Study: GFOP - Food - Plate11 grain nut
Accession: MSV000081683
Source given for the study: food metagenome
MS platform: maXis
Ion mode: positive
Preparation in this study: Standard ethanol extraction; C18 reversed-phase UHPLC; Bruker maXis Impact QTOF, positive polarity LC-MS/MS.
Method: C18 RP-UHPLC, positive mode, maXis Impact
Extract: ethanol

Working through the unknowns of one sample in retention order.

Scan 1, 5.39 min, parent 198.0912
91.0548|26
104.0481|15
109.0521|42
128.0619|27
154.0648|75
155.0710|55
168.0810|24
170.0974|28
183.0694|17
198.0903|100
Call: Ion formula probably C13H12NO+. The call may need more than this one scan.
Annotated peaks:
91.0548 C7H7+
109.0521 C6H7NO+•
128.0619 C10H8+•
154.0648 C11H8N+ loss of C2H4O
168.0810 C12H10N+ loss of CH2O
170.0974 C12H12N+ loss of CO
198.0903 C13H12NO+ precursor

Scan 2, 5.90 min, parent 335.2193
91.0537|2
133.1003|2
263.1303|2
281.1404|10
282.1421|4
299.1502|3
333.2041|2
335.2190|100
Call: The ion is C18H32NaO4+. Another ion of the same compound would help confirm this.

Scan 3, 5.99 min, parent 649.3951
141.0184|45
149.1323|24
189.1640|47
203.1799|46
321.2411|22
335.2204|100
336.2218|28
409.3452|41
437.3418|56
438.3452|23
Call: The ion is C36H57O10+.

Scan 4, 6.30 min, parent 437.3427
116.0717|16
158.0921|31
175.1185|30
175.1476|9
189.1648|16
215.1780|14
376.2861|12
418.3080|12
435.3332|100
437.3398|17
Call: By mass alone: 158.0921 C6H12N3O2+.

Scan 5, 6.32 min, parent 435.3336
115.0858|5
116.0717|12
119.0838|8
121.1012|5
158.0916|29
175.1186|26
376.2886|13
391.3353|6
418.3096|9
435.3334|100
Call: By mass alone: 121.1012 C9H13+.

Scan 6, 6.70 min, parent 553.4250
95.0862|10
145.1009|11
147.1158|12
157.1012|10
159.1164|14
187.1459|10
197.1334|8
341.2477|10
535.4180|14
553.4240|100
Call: Ion formula probably C36H57O4+.

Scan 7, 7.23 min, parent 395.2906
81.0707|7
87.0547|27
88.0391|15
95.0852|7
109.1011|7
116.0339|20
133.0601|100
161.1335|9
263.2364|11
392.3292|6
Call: A weak lead: FA 18:2 amide of asparagine, C22H38N2O4, [M+H]+.
Annotated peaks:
81.0707 C6H9+
87.0547 C3H7N2O+
88.0391 C3H6NO2+
95.0852 C7H11+
109.1011 C8H13+
116.0339 C4H6NO3+
133.0601 C4H9N2O3+
161.1335 C12H17+
263.2364 C18H31O+

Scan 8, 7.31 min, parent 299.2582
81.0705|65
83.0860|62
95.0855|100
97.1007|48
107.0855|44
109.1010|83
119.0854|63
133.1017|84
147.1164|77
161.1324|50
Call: A weak lead: FA 18:1;O, C18H34O3, [M+H]+.
Annotated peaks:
81.0705 C6H9+
83.0860 C6H11+
95.0855 C7H11+
97.1007 C7H13+
107.0855 C8H11+
109.1010 C8H13+
119.0854 C9H11+
133.1017 C10H13+
147.1164 C11H15+
161.1324 C12H17+
